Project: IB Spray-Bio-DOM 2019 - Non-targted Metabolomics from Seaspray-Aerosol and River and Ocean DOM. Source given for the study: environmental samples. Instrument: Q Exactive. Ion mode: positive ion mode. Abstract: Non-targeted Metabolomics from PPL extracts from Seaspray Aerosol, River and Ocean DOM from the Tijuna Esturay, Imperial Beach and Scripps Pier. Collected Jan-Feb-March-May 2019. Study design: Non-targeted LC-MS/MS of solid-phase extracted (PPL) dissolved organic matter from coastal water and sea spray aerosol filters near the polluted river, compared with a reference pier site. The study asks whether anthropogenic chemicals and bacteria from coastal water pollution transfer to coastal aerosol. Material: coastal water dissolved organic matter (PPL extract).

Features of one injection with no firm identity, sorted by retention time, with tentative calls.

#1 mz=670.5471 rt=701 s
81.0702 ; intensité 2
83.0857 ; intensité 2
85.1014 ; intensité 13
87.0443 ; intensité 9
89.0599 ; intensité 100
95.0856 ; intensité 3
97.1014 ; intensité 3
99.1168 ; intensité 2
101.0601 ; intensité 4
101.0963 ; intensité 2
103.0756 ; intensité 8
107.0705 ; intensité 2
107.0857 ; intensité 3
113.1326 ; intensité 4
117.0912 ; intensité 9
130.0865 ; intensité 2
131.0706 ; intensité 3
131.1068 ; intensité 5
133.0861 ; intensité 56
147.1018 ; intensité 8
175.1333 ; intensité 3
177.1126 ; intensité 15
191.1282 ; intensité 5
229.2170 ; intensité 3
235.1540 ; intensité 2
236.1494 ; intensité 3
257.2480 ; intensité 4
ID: Best ion formula, uncertain: C35H76NO10+.
Possible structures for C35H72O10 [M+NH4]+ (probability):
- CCCCCCCCCCCCCOCC(C)OCC(C)OCC(C)OCC(C)OCCOCCOCCOCCOCCO, p=0.09
- CCCCCCCCCCCCCCOCC(C)OCC(C)OCC(C)OCCOCCOCCOCCOCCOCCO, p=0.04
- CCCCCCCCCCCCOCC(C)OCC(C)OCC(C)OCC(C)OCC(C)OCCOCCOCCOCCO, p=0.03
- other, p=0.84
Annotated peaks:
- 85.1014 = C6H13+
- 87.0443 = C4H7O2+
- 103.0756 = C5H11O2+
- 117.0912 = C6H13O2+
- 131.1068 = C7H15O2+
- 147.1018 = C7H15O3+
- 191.1282 = C9H19O4+
- 257.2480 = C16H33O2+

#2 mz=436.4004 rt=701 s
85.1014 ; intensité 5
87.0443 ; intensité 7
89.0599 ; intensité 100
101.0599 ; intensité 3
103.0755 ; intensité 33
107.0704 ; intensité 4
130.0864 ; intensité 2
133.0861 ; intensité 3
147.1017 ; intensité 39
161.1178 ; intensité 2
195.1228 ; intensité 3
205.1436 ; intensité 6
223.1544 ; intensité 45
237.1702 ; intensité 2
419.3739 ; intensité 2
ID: Best ion formula, uncertain: C24H54NO5+.
Possible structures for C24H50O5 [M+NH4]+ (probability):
- CCCCCCCCCCCCCCOCC(C)OCC(C)OCCOCCO, p=0.06
- CCCCCCCCCCCCCCOCCCOCCCOCCOCCO (in silico), p=0.05
- other, p=0.89
Annotated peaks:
- 85.1014 = C6H13+
- 87.0443 = C4H7O2+
- 103.0755 = C5H11O2+
- 147.1017 = C7H15O3+
- 205.1436 = C10H21O4+
- 223.1544 = C10H23O5+

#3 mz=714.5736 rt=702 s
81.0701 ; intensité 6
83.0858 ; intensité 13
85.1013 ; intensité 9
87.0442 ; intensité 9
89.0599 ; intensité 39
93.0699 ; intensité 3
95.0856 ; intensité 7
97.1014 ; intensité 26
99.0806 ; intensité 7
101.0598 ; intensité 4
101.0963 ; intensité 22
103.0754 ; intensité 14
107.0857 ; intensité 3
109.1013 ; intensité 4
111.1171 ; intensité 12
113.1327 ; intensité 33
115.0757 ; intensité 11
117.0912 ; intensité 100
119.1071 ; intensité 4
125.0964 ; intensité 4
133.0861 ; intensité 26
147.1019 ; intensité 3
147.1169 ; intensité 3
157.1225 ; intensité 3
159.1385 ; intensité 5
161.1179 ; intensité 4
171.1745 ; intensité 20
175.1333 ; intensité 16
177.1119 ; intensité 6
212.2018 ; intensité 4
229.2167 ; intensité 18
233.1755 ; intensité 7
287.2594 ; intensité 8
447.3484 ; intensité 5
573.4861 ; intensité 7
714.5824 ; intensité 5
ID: Likely formula C37H76O11 ([M+NH4]+, ion C37H80NO11+).
Annotated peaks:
- 81.0701 = C6H9+
- 83.0858 = C6H11+
- 85.1013 = C6H13+
- 87.0442 = C4H7O2+
- 95.0856 = C7H11+
- 97.1014 = C7H13+
- 99.0806 = C6H11O+
- 101.0598 = C5H9O2+
- 101.0963 = C6H13O+
- 103.0754 = C5H11O2+
- 109.1013 = C8H13+
- 111.1171 = C8H15+
- 113.1327 = C8H17+
- 115.0757 = C6H11O2+
- 117.0912 = C6H13O2+
- 159.1385 = C9H19O2+
- 171.1745 = C11H23O+
- 175.1333 = C9H19O3+
- 229.2167 = C14H29O2+
- 233.1755 = C12H25O4+
- 287.2594 = C17H35O3+

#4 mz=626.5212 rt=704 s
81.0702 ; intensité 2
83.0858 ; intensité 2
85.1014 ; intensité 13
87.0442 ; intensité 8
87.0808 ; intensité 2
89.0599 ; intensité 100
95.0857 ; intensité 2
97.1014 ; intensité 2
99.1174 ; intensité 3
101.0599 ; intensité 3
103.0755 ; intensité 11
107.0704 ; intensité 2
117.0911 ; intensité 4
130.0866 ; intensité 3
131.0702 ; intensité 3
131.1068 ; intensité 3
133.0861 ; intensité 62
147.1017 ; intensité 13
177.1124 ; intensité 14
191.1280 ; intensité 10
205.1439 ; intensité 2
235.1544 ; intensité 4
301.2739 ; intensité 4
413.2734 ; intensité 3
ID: Tentatively CCCCCCCCCCCCCCCCCOCCOCCOCCOCCOCCOCCOCCOCCO or a related isomer (C33H68O9, [M+NH4]+).
Possible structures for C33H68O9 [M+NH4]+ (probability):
- CCCCCCCCCCCCCCCCOCCOCCOCCOCCOCCOCCOCCOCCOC, p=0.10
- CCCCCCCCCCCCCCCCCOCCOCCOCCOCCOCCOCCOCCOCCO, p=0.05
- other, p=0.85
Annotated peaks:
- 85.1014 = C6H13+
- 87.0442 = C4H7O2+
- 103.0755 = C5H11O2+
- 117.0911 = C6H13O2+
- 147.1017 = C7H15O3+
- 191.1280 = C9H19O4+

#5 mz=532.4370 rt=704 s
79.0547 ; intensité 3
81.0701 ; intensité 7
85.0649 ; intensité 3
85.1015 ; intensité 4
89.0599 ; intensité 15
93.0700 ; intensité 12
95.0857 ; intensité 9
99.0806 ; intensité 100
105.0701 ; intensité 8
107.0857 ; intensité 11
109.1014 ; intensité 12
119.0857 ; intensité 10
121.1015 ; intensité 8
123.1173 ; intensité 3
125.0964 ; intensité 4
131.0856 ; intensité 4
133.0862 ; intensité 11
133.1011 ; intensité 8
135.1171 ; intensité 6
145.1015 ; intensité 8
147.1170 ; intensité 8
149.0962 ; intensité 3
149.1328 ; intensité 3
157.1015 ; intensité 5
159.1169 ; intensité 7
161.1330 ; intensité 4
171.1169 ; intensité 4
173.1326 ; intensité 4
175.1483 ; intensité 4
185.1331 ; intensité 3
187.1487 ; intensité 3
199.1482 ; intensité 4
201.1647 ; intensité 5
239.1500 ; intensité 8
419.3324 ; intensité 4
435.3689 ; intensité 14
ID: Likely formula C33H54O4 ([M+NH4]+, ion C33H58NO4+).
Annotated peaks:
- 81.0701 = C6H9+
- 93.0700 = C7H9+
- 95.0857 = C7H11+
- 99.0806 = C6H11O+
- 105.0701 = C8H9+
- 107.0857 = C8H11+
- 109.1014 = C8H13+
- 119.0857 = C9H11+
- 121.1015 = C9H13+
- 131.0856 = C10H11+
- 135.1171 = C10H15+
- 145.1015 = C11H13+
- 147.1170 = C11H15+
- 157.1015 = C12H13+
- 159.1169 = C12H15+
- 171.1169 = C13H15+
- 173.1326 = C13H17+
- 201.1647 = C15H21+

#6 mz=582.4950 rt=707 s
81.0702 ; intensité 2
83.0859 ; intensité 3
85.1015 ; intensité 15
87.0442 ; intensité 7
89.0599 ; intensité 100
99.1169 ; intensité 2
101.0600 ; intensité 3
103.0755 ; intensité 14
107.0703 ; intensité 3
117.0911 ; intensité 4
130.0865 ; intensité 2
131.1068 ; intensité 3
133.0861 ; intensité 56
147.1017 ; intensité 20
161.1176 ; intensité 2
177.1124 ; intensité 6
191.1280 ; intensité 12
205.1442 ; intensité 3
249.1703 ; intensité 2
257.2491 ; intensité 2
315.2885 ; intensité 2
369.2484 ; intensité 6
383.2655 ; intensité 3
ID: Tentatively CCCCCCCCCCCCCCCCOCCOCCOCCOCCOCCOCCOCCOC or a related isomer (C31H64O8, [M+NH4]+).
Possible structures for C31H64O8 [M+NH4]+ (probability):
- CCCCCCCCCCCCCCCCOCCOCCOCCOCCOCCOCCOCCOC, p=0.30
- other, p=0.70
Annotated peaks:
- 85.1015 = C6H13+
- 87.0442 = C4H7O2+
- 103.0755 = C5H11O2+
- 117.0911 = C6H13O2+
- 147.1017 = C7H15O3+
- 191.1280 = C9H19O4+
- 369.2484 = C17H37O8+

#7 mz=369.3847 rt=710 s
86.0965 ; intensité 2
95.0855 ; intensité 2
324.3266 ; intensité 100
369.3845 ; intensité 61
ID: Likely Stearamidopropyl dimethylamine, CCCCCCCCCCCCCCCCCC(=O)NCCCN(C)C or a close isomer (C23H48N2O, [M+H]+).
Possible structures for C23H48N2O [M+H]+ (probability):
- Stearamidopropyl dimethylamine, CCCCCCCCCCCCCCCCCC(=O)NCCCN(C)C, p=0.81
- other, p=0.19
Annotated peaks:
- 324.3266 = C21H42NO+ loss of C2H7N
- 369.3845 = C23H49N2O+ precursor

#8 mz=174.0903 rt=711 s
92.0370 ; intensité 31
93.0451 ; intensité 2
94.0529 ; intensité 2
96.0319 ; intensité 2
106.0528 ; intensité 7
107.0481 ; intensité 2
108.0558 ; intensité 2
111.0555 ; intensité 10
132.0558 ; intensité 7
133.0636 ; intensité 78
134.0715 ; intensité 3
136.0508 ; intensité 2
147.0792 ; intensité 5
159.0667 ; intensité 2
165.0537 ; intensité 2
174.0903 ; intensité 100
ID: Low-mass fragments fit 132.0558 C7H6N3+.

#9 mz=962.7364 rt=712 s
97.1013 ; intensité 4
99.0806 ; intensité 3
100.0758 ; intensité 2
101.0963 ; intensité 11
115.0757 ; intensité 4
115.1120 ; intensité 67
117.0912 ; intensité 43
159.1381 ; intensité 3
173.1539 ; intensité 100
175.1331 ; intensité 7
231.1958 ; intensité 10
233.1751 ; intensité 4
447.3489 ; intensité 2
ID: Best ion formula, uncertain: C49H104NO16+.
Possible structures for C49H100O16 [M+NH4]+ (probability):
- CCCCOCC(C)OCC(C)OCC(C)OCC(C)OCC(C)OCC(C)OCC(C)OCC(C)OCC(C)OCC(C)OCC(C)OCC(C)OCC(C)OCC(C)OCC(C)O (in silico), p=0.13
- other, p=0.87
Annotated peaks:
- 101.0963 = C6H13O+
- 115.0757 = C6H11O2+
- 115.1120 = C7H15O+
- 117.0912 = C6H13O2+
- 173.1539 = C10H21O2+
- 175.1331 = C9H19O3+
- 231.1958 = C13H27O3+
- 233.1751 = C12H25O4+

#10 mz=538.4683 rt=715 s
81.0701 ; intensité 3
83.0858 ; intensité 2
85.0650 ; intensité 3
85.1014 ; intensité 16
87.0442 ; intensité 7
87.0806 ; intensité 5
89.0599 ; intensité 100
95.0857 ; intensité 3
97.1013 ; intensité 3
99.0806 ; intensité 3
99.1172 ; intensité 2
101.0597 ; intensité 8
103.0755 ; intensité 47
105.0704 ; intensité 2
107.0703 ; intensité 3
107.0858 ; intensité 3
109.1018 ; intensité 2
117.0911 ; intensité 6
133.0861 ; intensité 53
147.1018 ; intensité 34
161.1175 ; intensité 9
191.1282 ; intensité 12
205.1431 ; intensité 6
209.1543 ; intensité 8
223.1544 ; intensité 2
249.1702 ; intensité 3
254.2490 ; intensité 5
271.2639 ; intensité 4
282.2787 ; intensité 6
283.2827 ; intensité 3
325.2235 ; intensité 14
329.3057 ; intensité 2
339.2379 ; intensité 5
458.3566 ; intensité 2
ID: Tentatively CCCCCCCCCCCCCCOCC(C)OCC(C)OCC(C)OCCOCCOCCO or a related isomer (C29H60O7, [M+NH4]+).
Possible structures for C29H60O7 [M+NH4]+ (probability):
- CCCCCCCCCCCCCCOCC(C)OCC(C)OCC(C)OCCOCCOCCO, p=0.26
- CCCCCCCCCCCCCOCC(C)OCC(C)OCC(C)OCC(C)OCCOCCO, p=0.03
- other, p=0.71
Annotated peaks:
- 85.1014 = C6H13+
- 87.0442 = C4H7O2+
- 87.0806 = C5H11O+
- 101.0597 = C5H9O2+
- 103.0755 = C5H11O2+
- 117.0911 = C6H13O2+
- 147.1018 = C7H15O3+
- 161.1175 = C8H17O3+
- 191.1282 = C9H19O4+
- 205.1431 = C10H21O4+
- 209.1543 = C13H21O2+
- 254.2490 = C16H32NO+
- 271.2639 = C17H35O2+
- 282.2787 = C18H36NO+
- 325.2235 = C15H33O7+
- 339.2379 = C16H35O7+

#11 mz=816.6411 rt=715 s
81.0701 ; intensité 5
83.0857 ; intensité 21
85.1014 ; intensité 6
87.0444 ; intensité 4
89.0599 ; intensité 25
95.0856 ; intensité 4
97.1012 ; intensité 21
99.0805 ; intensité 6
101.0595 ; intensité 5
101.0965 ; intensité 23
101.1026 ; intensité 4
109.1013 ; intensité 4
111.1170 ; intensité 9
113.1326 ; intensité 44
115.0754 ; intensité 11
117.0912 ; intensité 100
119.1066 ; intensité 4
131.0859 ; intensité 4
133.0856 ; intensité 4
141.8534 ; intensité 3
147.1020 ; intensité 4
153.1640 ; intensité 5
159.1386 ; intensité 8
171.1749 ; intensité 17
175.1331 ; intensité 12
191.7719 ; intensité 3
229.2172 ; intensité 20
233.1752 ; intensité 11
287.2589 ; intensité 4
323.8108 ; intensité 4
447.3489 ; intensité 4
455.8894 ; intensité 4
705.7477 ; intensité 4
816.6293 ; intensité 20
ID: Likely formula C42H86O13 ([M+NH4]+, ion C42H90NO13+). Class: Organooxygen compounds.
Possible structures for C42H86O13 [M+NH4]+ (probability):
- CCCCCCCCOCC(C)OCC(C)OCC(C)OCC(C)OCC(C)OCC(C)OCC(C)OCC(C)OCC(C)OCC(C)OCCOCCO (in silico), p=0.10
- other, p=0.90
Annotated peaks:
- 81.0701 = C6H9+
- 83.0857 = C6H11+
- 85.1014 = C6H13+
- 89.0599 = C4H9O2+
- 97.1012 = C7H13+
- 99.0805 = C6H11O+
- 101.0595 = C5H9O2+
- 101.0965 = C6H13O+
- 109.1013 = C8H13+
- 111.1170 = C8H15+
- 113.1326 = C8H17+
- 115.0754 = C6H11O2+
- 117.0912 = C6H13O2+
- 119.1066 = C6H15O2+
- 147.1020 = C7H15O3+
- 153.1640 = C11H21+
- 159.1386 = C9H19O2+
- 171.1749 = C11H23O+
- 175.1331 = C9H19O3+
- 229.2172 = C14H29O2+
- 233.1752 = C12H25O4+
- 287.2589 = C17H35O3+
- 447.3489 = C28H47O4+

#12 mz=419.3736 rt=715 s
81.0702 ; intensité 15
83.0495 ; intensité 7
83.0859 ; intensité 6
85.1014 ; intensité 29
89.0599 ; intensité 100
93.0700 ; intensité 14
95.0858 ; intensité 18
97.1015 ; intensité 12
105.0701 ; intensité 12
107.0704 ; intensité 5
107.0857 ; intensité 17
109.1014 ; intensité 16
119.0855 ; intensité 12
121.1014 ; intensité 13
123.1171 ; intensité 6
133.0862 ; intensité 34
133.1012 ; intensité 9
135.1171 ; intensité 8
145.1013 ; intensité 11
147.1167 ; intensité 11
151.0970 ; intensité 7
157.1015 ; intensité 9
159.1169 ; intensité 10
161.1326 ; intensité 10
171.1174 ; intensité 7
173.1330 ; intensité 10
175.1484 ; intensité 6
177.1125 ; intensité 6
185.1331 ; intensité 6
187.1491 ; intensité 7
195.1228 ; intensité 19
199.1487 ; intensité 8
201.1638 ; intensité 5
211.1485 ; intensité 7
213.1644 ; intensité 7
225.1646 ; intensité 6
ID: Best ion formula, uncertain: C24H51O5+. This ion alone may not settle the call.
Annotated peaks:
- 81.0702 = C6H9+
- 83.0495 = C5H7O+
- 83.0859 = C6H11+
- 85.1014 = C6H13+
- 93.0700 = C7H9+
- 95.0858 = C7H11+
- 97.1015 = C7H13+
- 105.0701 = C8H9+
- 107.0704 = C4H11O3+
- 107.0857 = C8H11+
- 109.1014 = C8H13+
- 119.0855 = C9H11+
- 121.1014 = C9H13+
- 123.1171 = C9H15+
- 135.1171 = C10H15+
- 145.1013 = C11H13+
- 147.1167 = C11H15+
- 151.0970 = C6H15O4+
- 159.1169 = C12H15+
- 161.1326 = C12H17+
- 173.1330 = C13H17+
- 175.1484 = C13H19+
- 187.1491 = C14H19+
- 195.1228 = C8H19O5+
- 201.1638 = C15H21+

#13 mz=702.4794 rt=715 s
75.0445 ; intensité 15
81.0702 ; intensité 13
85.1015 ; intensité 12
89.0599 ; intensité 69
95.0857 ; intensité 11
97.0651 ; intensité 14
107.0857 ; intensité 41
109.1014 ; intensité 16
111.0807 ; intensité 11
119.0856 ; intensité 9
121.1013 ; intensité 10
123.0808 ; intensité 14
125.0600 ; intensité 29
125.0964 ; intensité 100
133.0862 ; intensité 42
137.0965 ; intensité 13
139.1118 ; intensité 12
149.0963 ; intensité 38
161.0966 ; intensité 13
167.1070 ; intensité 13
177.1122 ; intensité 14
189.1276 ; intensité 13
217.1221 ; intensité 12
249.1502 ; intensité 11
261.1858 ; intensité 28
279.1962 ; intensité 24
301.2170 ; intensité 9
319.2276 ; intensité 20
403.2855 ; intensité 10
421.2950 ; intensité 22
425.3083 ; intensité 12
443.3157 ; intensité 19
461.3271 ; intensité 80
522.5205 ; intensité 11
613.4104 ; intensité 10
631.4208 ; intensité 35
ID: Tentatively CCC1(C2OC(C3OC(O)(CO)C(C)CC3C)CC2C)CCC(C2(C)CCC3(CC(OC)C(C)C(C(C)C(OC)C(C)C(=O)O)O3)O2)O1 or a related isomer (C37H64O11, [M+NH4]+). Class: Fatty Acyls.
Annotated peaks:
- 75.0445 = C3H7O2+
- 81.0702 = C6H9+
- 85.1015 = C6H13+
- 95.0857 = C7H11+
- 97.0651 = C6H9O+
- 107.0857 = C8H11+
- 109.1014 = C8H13+
- 111.0807 = C7H11O+
- 119.0856 = C9H11+
- 121.1013 = C9H13+
- 123.0808 = C8H11O+
- 125.0600 = C7H9O2+
- 125.0964 = C8H13O+
- 137.0965 = C9H13O+
- 139.1118 = C9H15O+
- 149.0963 = C10H13O+
- 161.0966 = C11H13O+
- 167.1070 = C10H15O2+
- 189.1276 = C13H17O+
- 217.1221 = C14H17O2+
- 261.1858 = C17H25O2+
- 279.1962 = C17H27O3+
- 301.2170 = C20H29O2+
- 319.2276 = C20H31O3+
- 421.2950 = C25H41O5+
- 613.4104 = C37H57O7+ loss of H11NO4
- 631.4208 = C37H59O8+ loss of H9NO3

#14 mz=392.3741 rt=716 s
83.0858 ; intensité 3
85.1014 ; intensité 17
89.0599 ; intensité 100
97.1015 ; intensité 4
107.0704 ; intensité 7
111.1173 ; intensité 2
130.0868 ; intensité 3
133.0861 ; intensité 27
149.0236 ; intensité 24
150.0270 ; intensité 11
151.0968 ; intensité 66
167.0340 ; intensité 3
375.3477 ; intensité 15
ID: Likely 2-[2-(2-hexadecoxyethoxy)ethoxy]ethanol, CCCCCCCCCCCCCCCCOCCOCCOCCO or a close isomer (C22H46O4, [M+NH4]+).
Possible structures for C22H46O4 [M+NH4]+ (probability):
- 2-[2-(2-hexadecoxyethoxy)ethoxy]ethanol, CCCCCCCCCCCCCCCCOCCOCCOCCO, p=0.71
- other, p=0.29
Annotated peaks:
- 85.1014 = C6H13+
- 97.1015 = C7H13+
- 107.0704 = C4H11O3+
- 151.0968 = C6H15O4+
- 375.3477 = C22H47O4+ loss of NH3

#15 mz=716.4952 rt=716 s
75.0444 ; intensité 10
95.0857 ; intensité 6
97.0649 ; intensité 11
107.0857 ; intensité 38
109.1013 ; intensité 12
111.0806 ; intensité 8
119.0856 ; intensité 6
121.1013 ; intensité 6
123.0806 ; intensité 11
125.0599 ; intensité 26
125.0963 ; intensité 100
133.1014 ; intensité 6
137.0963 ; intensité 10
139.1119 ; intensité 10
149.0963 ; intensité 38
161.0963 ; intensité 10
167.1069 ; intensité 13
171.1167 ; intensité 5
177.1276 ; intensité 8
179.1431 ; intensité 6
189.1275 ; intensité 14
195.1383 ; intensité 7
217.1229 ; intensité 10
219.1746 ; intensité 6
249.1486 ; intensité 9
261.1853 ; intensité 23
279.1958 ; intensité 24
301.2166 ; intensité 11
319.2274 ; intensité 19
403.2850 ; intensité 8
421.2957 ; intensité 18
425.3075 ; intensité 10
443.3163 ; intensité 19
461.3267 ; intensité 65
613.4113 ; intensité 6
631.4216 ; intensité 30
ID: Tentatively CCC1(C2OC(C3OC(CO)(OC)C(C)CC3C)CC2C)CCC(C2(C)CCC3(CC(O)C(C)C(C(C)C(OC)C(C)C(=O)OC)O3)O2)O1 or a related isomer (C38H66O11, [M+NH4]+).
Possible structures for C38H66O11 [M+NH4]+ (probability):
- CCC1(C2OC(C3OC(CO)(OC)C(C)CC3C)CC2C)CCC(C2(C)CCC3(CC(O)C(C)C(C(C)C(OC)C(C)C(=O)OC)O3)O2)O1, p=0.12
- CCOC(=O)C(C)C(OC)C(C)C1OC2(CCC(C)(C3CCC(CC)(C4OC(C5OC(O)(CO)C(C)CC5C)CC4C)O3)O2)CC(O)C1C (in silico), p=0.03
- other, p=0.85
Annotated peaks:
- 75.0444 = C3H7O2+
- 95.0857 = C7H11+
- 97.0649 = C6H9O+
- 107.0857 = C8H11+
- 109.1013 = C8H13+
- 111.0806 = C7H11O+
- 119.0856 = C9H11+
- 121.1013 = C9H13+
- 123.0806 = C8H11O+
- 125.0599 = C7H9O2+
- 125.0963 = C8H13O+
- 137.0963 = C9H13O+
- 139.1119 = C9H15O+
- 149.0963 = C10H13O+
- 161.0963 = C11H13O+
- 167.1069 = C10H15O2+
- 171.1167 = C13H15+
- 177.1276 = C12H17O+
- 179.1431 = C12H19O+
- 189.1275 = C13H17O+
- 195.1383 = C12H19O2+
- 217.1229 = C14H17O2+
- 219.1746 = C15H23O+
- 249.1486 = C15H21O3+
- 261.1853 = C17H25O2+
- 279.1958 = C17H27O3+
- 301.2166 = C20H29O2+
- 319.2274 = C20H31O3+
- 421.2957 = C25H41O5+
- 613.4113 = C37H57O7+
- 631.4216 = C37H59O8+ loss of CH11NO3

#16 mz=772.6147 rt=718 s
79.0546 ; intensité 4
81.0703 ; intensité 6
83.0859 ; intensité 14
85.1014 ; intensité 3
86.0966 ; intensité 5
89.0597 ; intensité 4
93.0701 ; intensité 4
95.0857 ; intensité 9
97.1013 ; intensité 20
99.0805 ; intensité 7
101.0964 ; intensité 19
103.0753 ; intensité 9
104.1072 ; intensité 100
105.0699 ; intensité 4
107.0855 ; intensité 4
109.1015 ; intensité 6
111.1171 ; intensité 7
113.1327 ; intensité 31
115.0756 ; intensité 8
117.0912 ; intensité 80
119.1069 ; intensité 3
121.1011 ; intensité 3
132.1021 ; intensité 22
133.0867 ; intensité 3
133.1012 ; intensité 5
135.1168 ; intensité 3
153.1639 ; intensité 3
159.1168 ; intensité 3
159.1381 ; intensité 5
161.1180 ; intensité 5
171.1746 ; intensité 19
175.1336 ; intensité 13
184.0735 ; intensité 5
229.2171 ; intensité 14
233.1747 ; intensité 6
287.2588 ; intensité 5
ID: Best ion formula, uncertain: C40H86NO12+. A better scan would help confirm this.
Annotated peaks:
- 81.0703 = C6H9+
- 83.0859 = C6H11+
- 93.0701 = C7H9+
- 95.0857 = C7H11+
- 97.1013 = C7H13+
- 99.0805 = C6H11O+
- 101.0964 = C6H13O+
- 103.0753 = C5H11O2+
- 107.0855 = C8H11+
- 109.1015 = C8H13+
- 111.1171 = C8H15+
- 113.1327 = C8H17+
- 115.0756 = C6H11O2+
- 117.0912 = C6H13O2+
- 159.1381 = C9H19O2+
- 161.1180 = C8H17O3+
- 171.1746 = C11H23O+
- 175.1336 = C9H19O3+
- 229.2171 = C14H29O2+
- 233.1747 = C12H25O4+
- 287.2588 = C17H35O3+
